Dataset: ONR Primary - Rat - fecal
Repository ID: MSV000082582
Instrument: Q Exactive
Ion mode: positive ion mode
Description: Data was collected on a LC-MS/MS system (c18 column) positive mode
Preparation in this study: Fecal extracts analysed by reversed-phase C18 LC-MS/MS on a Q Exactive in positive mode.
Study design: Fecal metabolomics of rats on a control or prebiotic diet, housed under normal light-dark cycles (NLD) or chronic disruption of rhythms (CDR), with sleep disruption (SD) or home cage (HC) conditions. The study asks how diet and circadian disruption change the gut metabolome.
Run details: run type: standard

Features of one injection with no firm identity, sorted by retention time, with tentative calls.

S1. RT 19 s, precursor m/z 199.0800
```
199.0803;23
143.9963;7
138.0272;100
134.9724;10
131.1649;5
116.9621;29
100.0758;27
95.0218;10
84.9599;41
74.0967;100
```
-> No confident formula. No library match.

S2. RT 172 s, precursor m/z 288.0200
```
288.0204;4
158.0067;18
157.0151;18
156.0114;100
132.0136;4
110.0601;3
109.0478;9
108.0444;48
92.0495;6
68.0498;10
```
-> [M+H]+ of C10H10ClN3O3S; best candidate, uncertain: Cc1onc(NS(=O)(=O)c2ccc(N)cc2)c1Cl.
Chance of each structure for C10H10ClN3O3S [M+H]+: Cc1onc(NS(=O)(=O)c2ccc(N)cc2)c1Cl, p=0.67; other, p=0.33
Fragment ions: m/z 68.0498 C4H6N+; m/z 92.0495 C6H6N+; m/z 108.0444 C6H6NO+; m/z 156.0114 C6H6NO2S+; m/z 288.0204 C10H11ClN3O3S+ (precursor)

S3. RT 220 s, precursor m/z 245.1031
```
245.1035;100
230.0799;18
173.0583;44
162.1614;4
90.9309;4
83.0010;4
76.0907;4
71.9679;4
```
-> Tentative composition C12H13N4O2+.
Fragment ions: m/z 173.0583 C9H7N3O+•; m/z 230.0799 C11H10N4O2+•; m/z 245.1035 C12H13N4O2+ (precursor)

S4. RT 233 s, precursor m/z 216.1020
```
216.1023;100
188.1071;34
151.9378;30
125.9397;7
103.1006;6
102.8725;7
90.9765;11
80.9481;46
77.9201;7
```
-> Tentative composition C13H14NO2+.

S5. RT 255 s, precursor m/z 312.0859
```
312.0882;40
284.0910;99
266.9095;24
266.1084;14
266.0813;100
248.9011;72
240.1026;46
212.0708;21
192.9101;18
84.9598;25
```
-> Likely formula C17H13NO5 ([M+H]+, ion C17H14NO5+).
Fragment ions: m/z 212.0708 C13H10NO2+; m/z 240.1026 C15H14NO2+ loss of C2O3; m/z 266.0813 C16H12NO3+ loss of CH2O2; m/z 284.0910 C16H14NO4+ loss of CO; m/z 312.0882 C17H14NO5+ (precursor)

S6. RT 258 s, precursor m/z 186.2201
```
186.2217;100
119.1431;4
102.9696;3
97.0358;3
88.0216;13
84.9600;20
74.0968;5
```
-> Ion formula C12H28N+; adduct and structure open.

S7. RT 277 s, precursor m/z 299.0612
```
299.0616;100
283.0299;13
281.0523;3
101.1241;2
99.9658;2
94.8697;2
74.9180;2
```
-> Candidate ion formulas, none certain: C16H9F2N2O2+ (score 0.38, explains 49%); C13H16ClN2O2S+ (score 0.27, explains 49%); C12H16N2O3PS+ (score 0.20, explains 49%). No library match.

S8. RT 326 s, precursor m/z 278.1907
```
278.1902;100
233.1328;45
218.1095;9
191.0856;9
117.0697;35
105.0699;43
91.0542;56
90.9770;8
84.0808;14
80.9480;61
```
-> Ion formula C20H24N+; adduct and structure open. Class: Dibenzocycloheptenes.
Fragment ions: m/z 84.0808 C5H10N+; m/z 91.0542 C7H7+; m/z 105.0699 C8H9+; m/z 117.0697 C9H9+; m/z 191.0856 C15H11+ loss of C5H13N; m/z 218.1095 C17H14+•; m/z 233.1328 C18H17+ loss of C2H7N; m/z 278.1902 C20H24N+ (precursor)

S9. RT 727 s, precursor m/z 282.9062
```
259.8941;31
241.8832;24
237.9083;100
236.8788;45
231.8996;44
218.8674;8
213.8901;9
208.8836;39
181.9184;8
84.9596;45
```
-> Likely inorganic or metal-containing ion.
